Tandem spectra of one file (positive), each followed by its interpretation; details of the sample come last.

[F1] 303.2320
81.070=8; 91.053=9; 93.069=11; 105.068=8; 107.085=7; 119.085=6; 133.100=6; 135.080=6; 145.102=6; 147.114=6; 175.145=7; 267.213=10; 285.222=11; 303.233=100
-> By mass alone: 135.080 C9H11O+, 133.100 C10H13+, 119.085 C9H11+, 107.085 C8H11+, 81.070 C6H9+. Retention time: 7.8 min.

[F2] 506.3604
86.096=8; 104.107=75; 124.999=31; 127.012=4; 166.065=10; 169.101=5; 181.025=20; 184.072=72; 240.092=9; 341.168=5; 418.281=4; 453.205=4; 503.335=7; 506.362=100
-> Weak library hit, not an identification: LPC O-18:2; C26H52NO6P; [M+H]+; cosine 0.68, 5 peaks. Candidate ion formulas, none certain: C26H53NO6P+ (75% of fragment height). The first would be C26H52NO6P as [M+H]+. Assuming C26H53NO6P+: fragment formulas: 181.025 C5H10O5P+, 169.101 C13H13+, 166.065 C12H8N+, 124.999 C2H6O4P+, 104.107 C5H14NO+, 86.096 C5H12N+. Retention time: 7.8 min.

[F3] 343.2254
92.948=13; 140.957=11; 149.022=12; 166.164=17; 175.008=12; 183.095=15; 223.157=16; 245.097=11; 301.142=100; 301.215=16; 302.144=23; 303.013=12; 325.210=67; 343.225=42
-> The ion is C20H32NaO3+. A better scan would help confirm this. Much of the strong signal is not assigned to this ion. Retention time: 7.8 min.

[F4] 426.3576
85.028=18 C4H5O2+; 86.033=1; 93.070=1 C7H9+; 97.066=1; 107.084=1; 111.075=1; 125.132=1; 144.101=1 C7H14NO2+; 171.120=1; 265.247=1; 297.202=1; 367.290=1; 411.332=1; 426.358=100 C25H48NO4+ precursor
-> The ion is C25H48NO4+. Class: Fatty Acyls. A better scan would help confirm this. Retention time: 7.9 min.

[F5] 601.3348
81.069=5 C6H9+; 104.106=9; 179.104=6; 238.100=7; 239.116=7; 301.138=7 C11H26O7P+; 313.157=16 C23H21O+; 314.171=11 C16H26O6+•; 341.303=100 C21H41O3+; 342.308=27; 343.314=11; 435.096=5; 598.307=5; 598.385=6
-> A weak lead: LPI 18:0, C27H53O12P, [M+H]+. A better scan would help confirm this. Retention time: 7.9 min.

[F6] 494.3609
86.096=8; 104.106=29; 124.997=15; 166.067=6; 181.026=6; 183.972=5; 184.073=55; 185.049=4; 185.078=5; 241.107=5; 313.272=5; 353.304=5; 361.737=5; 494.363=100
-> By mass alone: 104.106 C5H14NO+, 86.096 C5H12N+. Possible markers: 104.106 (choline). Retention time: 7.9 min.

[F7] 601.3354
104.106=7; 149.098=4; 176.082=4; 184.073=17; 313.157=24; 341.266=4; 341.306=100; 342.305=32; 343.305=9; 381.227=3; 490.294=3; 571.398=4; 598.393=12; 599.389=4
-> Best ion formula, uncertain: C27H54O12P+. A better scan would help confirm this. Retention time: 7.9 min.

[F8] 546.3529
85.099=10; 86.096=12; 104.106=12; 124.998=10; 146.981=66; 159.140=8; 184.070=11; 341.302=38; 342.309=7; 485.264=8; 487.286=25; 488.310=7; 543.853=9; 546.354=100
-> By mass alone: 104.106 C5H14NO+, 86.096 C5H12N+. Possible markers: 104.106 (choline). Retention time: 8.0 min.

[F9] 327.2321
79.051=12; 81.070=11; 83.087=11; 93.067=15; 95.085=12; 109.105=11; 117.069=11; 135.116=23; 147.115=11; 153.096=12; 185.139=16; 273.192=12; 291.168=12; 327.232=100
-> By mass alone: 135.116 C10H15+, 117.069 C9H9+, 95.085 C7H11+, 81.070 C6H9+. Retention time: 8.0 min.

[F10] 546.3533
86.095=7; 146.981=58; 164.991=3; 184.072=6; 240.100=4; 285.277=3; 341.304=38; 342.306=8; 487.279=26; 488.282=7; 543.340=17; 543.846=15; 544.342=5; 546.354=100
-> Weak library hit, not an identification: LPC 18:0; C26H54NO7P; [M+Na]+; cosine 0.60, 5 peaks. Candidate ion formulas, none certain: C26H54NNaO7P+ (53% of fragment height). Neutral losses: C3H9N to 487.279. Retention time: 8.0 min.

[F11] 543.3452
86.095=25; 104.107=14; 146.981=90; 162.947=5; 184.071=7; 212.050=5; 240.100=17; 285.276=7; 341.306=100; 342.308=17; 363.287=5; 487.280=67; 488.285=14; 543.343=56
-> Neutral losses: C4H8 to 487.280. By mass alone: 104.107 C5H14NO+, 86.095 C5H12N+. Retention time: 8.0 min.

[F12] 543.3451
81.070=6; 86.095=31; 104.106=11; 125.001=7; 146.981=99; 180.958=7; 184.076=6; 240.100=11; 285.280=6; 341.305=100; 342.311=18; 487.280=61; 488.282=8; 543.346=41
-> Neutral losses: C4H8 to 487.280. By mass alone: 104.106 C5H14NO+, 81.070 C6H9+. Retention time: 8.0 min.

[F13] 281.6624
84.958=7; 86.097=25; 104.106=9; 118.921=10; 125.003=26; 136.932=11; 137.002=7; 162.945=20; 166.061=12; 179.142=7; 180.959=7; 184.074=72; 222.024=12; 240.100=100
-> No annotation. Retention time: 8.0 min.

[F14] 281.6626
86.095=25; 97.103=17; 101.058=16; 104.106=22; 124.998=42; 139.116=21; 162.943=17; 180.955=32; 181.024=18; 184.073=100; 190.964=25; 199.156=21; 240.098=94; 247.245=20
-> Not annotated. Retention time: 8.0 min.

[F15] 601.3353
89.060=3; 95.084=3; 155.009=5; 261.075=2; 313.158=2; 335.065=3; 341.304=100 C21H41O3+; 342.307=27; 343.311=3; 421.275=6; 429.317=3; 565.308=3; 583.324=15 C27H52O11P+ loss of H2O
-> Likely the lipid LPI 18:0 (C27H53O12P, [M+H]+). A better scan would help confirm this. Retention time: 8.1 min.

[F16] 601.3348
83.086=2; 98.983=2; 155.010=13 C3H8O5P+; 335.074=3; 341.305=100 C21H41O3+; 342.309=24; 343.307=3; 421.274=2; 429.327=3; 565.317=4; 583.326=10; 584.326=6
-> Likely the lipid LPI 18:0 (C27H53O12P, [M+H]+). A better scan would help confirm this. Retention time: 8.1 min.

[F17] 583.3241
86.098=9; 155.008=78; 184.073=26 C9H12O4+•; 205.147=10; 317.061=27 C14H14NaO7+; 341.248=10 C23H33O2+; 341.302=100 C21H41O3+; 342.317=10; 421.268=25 C26H38NaO3+; 429.325=12; 565.335=9; 580.402=16; 581.360=12; 583.318=13 C32H48NaO8+ precursor
-> Best ion formula, uncertain: C32H48NaO8+. A better scan would help confirm this. Retention time: 8.1 min.

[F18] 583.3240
117.985=11; 155.009=90 C3H8O5P+; 184.074=22; 297.121=19; 317.060=11; 341.303=100 C21H41O3+; 342.310=16; 421.270=30 C21H42O6P+; 422.274=10; 429.318=16 C24H45O6+; 491.795=11; 565.315=17; 566.333=10; 583.331=14
-> A weak lead: LPI 18:0, C27H53O12P, [M+H-H2O]+. Retention time: 8.1 min.

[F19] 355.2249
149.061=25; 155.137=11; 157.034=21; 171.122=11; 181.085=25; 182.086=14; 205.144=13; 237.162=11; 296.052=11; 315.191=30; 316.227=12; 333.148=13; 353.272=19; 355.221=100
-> Best ion formula, uncertain: C21H32NaO3+. A better scan would help confirm this. Retention time: 8.2 min.

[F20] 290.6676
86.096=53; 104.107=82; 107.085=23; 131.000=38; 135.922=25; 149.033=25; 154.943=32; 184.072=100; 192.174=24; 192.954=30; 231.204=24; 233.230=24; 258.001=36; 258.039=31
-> By mass alone: 86.096 C5H12N+. Retention time: 8.2 min.

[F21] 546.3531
86.096=8 C5H12N+; 104.106=50 C5H14NO+; 105.110=3; 146.981=12 C2H5NaO4P+; 162.947=4; 184.072=16; 341.304=9 C21H41O3+; 487.279=56 C23H45NaO7P+ loss of C3H9N; 488.282=17; 506.364=3; 543.345=23; 543.849=16; 544.349=5; 546.354=100 C26H54NNaO7P+ precursor
-> A weak lead: LPC 18:0, C26H54NO7P, [M+Na]+. Retention time: 8.2 min.

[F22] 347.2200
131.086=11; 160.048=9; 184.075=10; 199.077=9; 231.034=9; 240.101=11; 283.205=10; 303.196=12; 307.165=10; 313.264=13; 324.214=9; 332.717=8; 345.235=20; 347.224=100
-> No confident match or formula. Retention time: 8.3 min.

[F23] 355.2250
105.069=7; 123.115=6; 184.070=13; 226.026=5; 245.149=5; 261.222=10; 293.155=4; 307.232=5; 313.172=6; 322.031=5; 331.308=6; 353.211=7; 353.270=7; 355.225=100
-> By mass alone: 105.069 C8H9+. Retention time: 8.3 min.

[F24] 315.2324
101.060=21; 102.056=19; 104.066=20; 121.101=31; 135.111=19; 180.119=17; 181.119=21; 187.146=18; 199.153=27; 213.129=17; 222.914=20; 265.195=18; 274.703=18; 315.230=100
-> The ion is C21H31O2+. A better scan would help confirm this. Much of the strong signal is not assigned to this ion. Retention time: 8.3 min.

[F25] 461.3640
81.033=4 C5H5O+; 123.114=4; 137.096=9 C9H13O+; 165.090=100 C10H13O2+; 166.090=13; 212.150=5; 233.160=4; 321.128=5; 371.234=4; 424.236=4; 443.355=8; 444.349=8; 459.243=10; 459.304=7
-> Tentatively 13'-carboxy-alpha-tocopherol, Cc1c(C)c2c(c(C)c1O)CCC(C)(CCCC(C)CCCC(C)CCCC(C)C(=O)O)O2 or a related isomer (C29H48O4, [M+H]+). A better scan would help confirm this. Retention time: 8.3 min.
Ranked candidates for C29H48O4 [M+H]+: 13'-carboxy-alpha-tocopherol, Cc1c(C)c2c(c(C)c1O)CCC(C)(CCCC(C)CCCC(C)CCCC(C)C(=O)O)O2, p=0.65 | other, p=0.35

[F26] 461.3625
119.087=9; 153.055=5; 165.091=100 C10H13O2+; 166.094=13; 177.954=5; 184.072=13 C9H12O4+•; 294.314=18; 300.280=5; 312.328=19; 379.131=5; 425.344=7; 443.354=6; 445.342=6; 459.253=11
-> Tentatively 13'-carboxy-alpha-tocopherol, Cc1c(C)c2c(c(C)c1O)CCC(C)(CCCC(C)CCCC(C)CCCC(C)C(=O)O)O2 or a related isomer (C29H48O4, [M+H]+). Class: Prenol lipids. Retention time: 8.3 min.
Ranked candidates for C29H48O4 [M+H]+: 13'-carboxy-alpha-tocopherol, Cc1c(C)c2c(c(C)c1O)CCC(C)(CCCC(C)CCCC(C)CCCC(C)C(=O)O)O2, p=0.68 | other, p=0.32

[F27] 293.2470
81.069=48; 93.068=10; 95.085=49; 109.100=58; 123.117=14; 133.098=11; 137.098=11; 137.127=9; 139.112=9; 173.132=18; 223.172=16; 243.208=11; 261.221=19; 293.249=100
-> Neutral losses: CH4O to 261.221. By mass alone: 123.117 C9H15+, 95.085 C7H11+. Retention time: 8.4 min.

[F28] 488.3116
86.099=13; 139.132=9; 176.994=20; 279.891=9; 343.290=10; 365.303=8; 400.001=8; 415.015=10; 428.278=8; 445.268=77 C21H43NaO6P+ loss of C2H5N; 446.268=11; 479.238=10; 486.339=9; 488.310=100 C23H48NNaO6P+ precursor
-> A weak lead: LPE O-18:1, C23H48NO6P, [M+Na]+. A better scan would help confirm this. Retention time: 8.4 min.

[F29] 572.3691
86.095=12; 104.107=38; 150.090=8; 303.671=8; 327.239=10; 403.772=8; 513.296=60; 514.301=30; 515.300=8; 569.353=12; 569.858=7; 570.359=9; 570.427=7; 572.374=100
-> Neutral losses: C3H9N to 513.296. By mass alone: 104.107 C5H14NO+. Possible markers: 104.107 (choline). Retention time: 8.4 min.

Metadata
Organism or sample type: Homo sapiens
Instrument: maXis 4G
Preparation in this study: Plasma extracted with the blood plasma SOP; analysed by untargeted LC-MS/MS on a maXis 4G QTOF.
Material: blood plasma
Clinical group: liver cirrhosis
Data set: Nobel twin study blood plasma
Tags: blood, serum, twins, NAFLD, Cirrhosis
